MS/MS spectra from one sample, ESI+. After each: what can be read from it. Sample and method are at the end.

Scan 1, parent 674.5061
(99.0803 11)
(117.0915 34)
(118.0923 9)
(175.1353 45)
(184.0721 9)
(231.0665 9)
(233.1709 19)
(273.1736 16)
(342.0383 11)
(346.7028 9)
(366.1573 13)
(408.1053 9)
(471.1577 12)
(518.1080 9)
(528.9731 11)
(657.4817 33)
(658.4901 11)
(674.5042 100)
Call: Best ion formula, uncertain: C33H72NO12+. This scan alone may not settle the call. It comes off at 309 s.

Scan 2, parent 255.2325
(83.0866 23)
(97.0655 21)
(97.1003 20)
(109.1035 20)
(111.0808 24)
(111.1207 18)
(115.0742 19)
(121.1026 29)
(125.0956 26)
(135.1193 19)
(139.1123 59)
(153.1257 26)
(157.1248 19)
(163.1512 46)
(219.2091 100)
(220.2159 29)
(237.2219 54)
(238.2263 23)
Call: The ion is C16H31O2+. It comes off at 340 s.

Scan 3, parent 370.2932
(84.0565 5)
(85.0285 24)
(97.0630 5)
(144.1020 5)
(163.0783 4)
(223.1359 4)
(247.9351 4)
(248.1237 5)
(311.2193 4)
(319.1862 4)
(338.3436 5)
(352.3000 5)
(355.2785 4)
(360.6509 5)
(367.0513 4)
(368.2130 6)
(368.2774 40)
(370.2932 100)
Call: Mass differences fit C3H9N to 311.2193. Low-mass fragments fit 85.0285 C4H5O2+. It comes off at 315 s.

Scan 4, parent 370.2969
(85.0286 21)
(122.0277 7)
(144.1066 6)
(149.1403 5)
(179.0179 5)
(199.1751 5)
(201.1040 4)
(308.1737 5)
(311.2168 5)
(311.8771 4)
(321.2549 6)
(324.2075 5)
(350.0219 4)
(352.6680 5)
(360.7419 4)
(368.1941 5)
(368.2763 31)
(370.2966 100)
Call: The ion is C21H40NO4+. This scan alone may not settle the call. It comes off at 316 s.

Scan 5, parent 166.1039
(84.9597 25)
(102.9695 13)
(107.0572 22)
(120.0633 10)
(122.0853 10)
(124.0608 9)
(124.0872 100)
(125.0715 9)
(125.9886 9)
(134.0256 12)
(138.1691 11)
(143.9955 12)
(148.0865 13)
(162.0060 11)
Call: Mass differences fit C2H6O to 120.0633. It comes off at 350 s.

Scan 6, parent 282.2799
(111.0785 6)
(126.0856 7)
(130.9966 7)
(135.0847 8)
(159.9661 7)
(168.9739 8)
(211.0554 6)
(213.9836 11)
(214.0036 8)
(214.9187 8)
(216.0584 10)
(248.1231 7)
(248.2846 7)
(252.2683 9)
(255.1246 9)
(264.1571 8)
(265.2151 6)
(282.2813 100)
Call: Best ion formula, uncertain: C18H36NO+. It comes off at 325 s.

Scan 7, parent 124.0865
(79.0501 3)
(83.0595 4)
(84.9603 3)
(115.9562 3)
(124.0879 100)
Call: The ion is C6H10N3+. This scan alone may not settle the call. It comes off at 313 s.

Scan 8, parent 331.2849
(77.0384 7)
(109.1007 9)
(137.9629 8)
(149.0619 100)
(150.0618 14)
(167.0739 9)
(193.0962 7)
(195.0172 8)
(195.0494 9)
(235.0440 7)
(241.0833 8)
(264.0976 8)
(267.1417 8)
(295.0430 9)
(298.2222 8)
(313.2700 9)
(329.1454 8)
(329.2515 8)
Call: Best ion formula, uncertain: C19H39O4+. Much of the strong signal is not assigned to this ion. It comes off at 333 s.

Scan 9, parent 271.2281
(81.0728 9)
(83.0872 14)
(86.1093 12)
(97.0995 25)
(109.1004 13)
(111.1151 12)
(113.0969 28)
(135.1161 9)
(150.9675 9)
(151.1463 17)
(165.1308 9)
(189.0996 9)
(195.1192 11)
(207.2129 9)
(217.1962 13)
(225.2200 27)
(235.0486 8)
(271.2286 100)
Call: Best ion formula, uncertain: C16H31O3+. It comes off at 350 s.

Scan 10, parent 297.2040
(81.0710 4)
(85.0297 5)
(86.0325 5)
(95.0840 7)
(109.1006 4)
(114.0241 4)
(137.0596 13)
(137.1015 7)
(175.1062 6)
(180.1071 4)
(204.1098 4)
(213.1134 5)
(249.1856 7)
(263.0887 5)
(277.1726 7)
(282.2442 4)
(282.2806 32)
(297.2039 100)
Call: The ion is C15H30NaO4+. Another ion of the same compound would help confirm this. It comes off at 334 s.

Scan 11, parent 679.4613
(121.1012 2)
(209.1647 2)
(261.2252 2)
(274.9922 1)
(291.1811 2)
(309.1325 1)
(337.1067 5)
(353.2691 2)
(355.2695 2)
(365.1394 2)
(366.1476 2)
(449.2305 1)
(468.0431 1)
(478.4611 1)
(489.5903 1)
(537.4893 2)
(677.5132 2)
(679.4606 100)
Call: Best ion formula, uncertain: C33H68NaO12+. Another ion of the same compound would help confirm this. It comes off at 307 s.

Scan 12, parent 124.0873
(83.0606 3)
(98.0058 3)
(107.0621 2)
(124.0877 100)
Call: The ion is C6H10N3+. This scan alone may not settle the call. It comes off at 349 s.

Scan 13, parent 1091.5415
(127.0214 4)
(145.0532 6)
(185.0434 7) C6H10NaO5+
(217.0311 5)
(273.0572 4)
(299.0670 5)
(331.0983 9) C21H15O4+
(343.0610 4)
(415.1222 6)
(427.1226 8)
(445.1361 10)
(507.1354 33)
(508.1345 8)
(509.1505 4)
(525.1476 4)
(986.4250 5)
(1003.0155 4)
(1091.5449 100) C54H84NaO21+ precursor
Call: Likely Soyasaponin bg, CC1=C(O)C(=O)CC(OC2CC(C)(C)CC3C4=CCC5C6(C)CCC(OC7OC(C(=O)O)C(O)C(O)C7OC7OC(CO)C(O)C(O)C7OC7OC(C)C(O)C(O)C7O)C(C)(CO)C6CCC5(C)C4(C)CCC23C)O1 or a close isomer (C54H84O21, [M+Na]+). It comes off at 296 s.
Possible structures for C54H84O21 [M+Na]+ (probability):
  Soyasaponin bg, CC1=C(O)C(=O)CC(OC2CC(C)(C)CC3C4=CCC5C6(C)CCC(OC7OC(C(=O)O)C(O)C(O)C7OC7OC(CO)C(O)C(O)C7OC7OC(C)C(O)C(O)C7O)C(C)(CO)C6CCC5(C)C4(C)CCC23C)O1: 82%
  not listed: 18%

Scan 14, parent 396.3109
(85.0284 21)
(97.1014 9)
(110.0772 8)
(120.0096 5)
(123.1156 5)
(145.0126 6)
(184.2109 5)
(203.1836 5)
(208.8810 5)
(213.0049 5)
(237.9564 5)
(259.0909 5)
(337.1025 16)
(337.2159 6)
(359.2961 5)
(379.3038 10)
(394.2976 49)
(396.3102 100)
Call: Best ion formula, uncertain: C23H42NO4+. It comes off at 328 s.

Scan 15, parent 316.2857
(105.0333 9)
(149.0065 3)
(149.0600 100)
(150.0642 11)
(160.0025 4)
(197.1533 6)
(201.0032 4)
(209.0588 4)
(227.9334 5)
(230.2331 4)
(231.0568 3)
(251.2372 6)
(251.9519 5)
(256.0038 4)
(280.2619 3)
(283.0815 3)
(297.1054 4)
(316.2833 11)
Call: The ion is C18H38NO3+. This scan alone may not settle the call. It comes off at 297 s.

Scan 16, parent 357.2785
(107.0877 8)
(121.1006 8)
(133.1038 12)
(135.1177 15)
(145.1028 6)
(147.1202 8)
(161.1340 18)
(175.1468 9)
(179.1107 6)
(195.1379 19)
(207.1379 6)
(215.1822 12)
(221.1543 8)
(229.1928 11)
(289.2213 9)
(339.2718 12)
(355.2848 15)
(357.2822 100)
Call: The ion is C24H37O2+. It comes off at 310 s.

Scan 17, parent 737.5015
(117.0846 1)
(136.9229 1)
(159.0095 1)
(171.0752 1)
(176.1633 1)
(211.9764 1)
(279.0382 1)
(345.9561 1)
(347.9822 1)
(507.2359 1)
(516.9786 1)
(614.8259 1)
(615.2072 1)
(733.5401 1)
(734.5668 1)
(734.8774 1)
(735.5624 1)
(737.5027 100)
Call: Best ion formula, uncertain: C36H74NaO13+. Another ion of the same compound would help confirm this. It comes off at 325 s.

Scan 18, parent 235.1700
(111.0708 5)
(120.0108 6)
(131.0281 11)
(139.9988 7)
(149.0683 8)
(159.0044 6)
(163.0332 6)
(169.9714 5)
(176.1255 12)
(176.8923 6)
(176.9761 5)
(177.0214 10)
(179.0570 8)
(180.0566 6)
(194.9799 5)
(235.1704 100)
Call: Best ion formula, uncertain: C15H23O2+. This scan alone may not settle the call. It comes off at 345 s.

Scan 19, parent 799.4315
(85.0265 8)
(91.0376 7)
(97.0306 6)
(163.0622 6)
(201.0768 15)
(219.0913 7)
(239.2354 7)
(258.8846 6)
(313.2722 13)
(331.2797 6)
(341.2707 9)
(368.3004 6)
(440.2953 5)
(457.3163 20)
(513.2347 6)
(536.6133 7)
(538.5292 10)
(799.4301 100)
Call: No confident match or formula. It comes off at 318 s.

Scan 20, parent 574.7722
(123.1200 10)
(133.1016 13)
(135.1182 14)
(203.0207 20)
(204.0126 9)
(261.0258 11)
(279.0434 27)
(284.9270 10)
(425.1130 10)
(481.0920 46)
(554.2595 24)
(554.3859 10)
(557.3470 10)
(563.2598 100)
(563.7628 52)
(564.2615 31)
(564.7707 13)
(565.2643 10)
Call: Low-mass fragments fit 135.1182 C10H15+, 133.1016 C10H13+. It comes off at 295 s.

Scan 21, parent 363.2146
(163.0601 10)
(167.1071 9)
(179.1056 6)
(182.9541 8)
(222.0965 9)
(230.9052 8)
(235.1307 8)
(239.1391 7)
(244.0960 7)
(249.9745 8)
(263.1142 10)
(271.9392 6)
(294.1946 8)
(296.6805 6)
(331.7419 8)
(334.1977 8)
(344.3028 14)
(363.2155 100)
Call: The ion is C19H32NaO5+. Another ion of the same compound would help confirm this. It comes off at 335 s.

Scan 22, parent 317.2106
(105.0330 8) C7H5O+
(111.1149 4)
(121.0662 3)
(131.0451 4)
(137.0986 4)
(149.0600 100) C9H9O2+
(150.0629 18)
(210.9391 4)
(215.1036 3)
(247.0836 4)
(257.1523 5)
(272.0811 5)
(291.1496 5)
(297.1473 3)
(315.1880 13)
(315.2401 4)
(315.2871 4)
(317.2098 28) C20H29O3+ precursor
Call: Best ion formula, uncertain: C20H29O3+. This scan alone may not settle the call. It comes off at 350 s.
Possible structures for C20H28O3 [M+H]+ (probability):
  COC(=O)C1=C(CCC=C(C)CCC=C(C)C)OC2C=CCC12: 6%
  CC(C)c1cc(C=O)c(C2(C)CCCC(C)(C)C2C=O)cc1O: 6%
  not listed: 88%

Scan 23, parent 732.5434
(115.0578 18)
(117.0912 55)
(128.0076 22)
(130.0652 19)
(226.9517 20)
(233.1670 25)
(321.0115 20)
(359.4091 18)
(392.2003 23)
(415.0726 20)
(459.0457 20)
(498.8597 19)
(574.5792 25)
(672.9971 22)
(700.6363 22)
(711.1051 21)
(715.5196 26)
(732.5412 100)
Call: Mass differences fit NH3 to 715.5196. Low-mass fragments fit 130.0652 C9H8N+. Possible markers: 130.0652 (indole methylene). It comes off at 323 s.

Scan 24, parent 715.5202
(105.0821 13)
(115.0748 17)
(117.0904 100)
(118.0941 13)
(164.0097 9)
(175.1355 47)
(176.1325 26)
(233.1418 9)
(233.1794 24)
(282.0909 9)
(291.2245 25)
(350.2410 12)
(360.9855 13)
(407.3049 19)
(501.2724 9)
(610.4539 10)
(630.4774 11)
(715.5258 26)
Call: Best ion formula, uncertain: C36H75O13+. This scan alone may not settle the call. It comes off at 325 s.

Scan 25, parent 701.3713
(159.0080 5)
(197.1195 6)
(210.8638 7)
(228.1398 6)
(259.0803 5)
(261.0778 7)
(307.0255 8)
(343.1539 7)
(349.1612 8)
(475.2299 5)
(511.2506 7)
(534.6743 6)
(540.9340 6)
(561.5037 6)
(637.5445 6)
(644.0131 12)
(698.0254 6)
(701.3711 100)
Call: Best ion formula, uncertain: C33H58NaO14+. This scan alone may not settle the call. It comes off at 322 s.

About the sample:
Species: Homo sapiens
Acquired on: impact
Study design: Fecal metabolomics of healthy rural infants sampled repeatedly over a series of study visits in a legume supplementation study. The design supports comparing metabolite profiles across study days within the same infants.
Sample metadata: method: C18 reverse phase, ESI positive, Maxis Impact HD; material: feces; clinical group: healthy; extract: ethanol-water (9:1); time: day 24
Data set: Malawi Legume Study
Keywords: Stool, metabolomics
